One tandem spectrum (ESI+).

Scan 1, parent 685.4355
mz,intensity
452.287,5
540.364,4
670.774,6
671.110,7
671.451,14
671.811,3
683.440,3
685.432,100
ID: Composition C42H63NaO4P+; not identified further. Another ion of the same compound would help confirm this. Observed at 11.9 min.

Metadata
Source given for the study: food metagenome
MS platform: maXis
Preparation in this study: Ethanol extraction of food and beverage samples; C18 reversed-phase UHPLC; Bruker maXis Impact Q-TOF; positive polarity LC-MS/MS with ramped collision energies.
Material: food and beverage
Extract: ethanol
Method: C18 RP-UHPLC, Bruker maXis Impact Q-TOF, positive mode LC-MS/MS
Dataset: Global Foodomics dataset 3500
Repository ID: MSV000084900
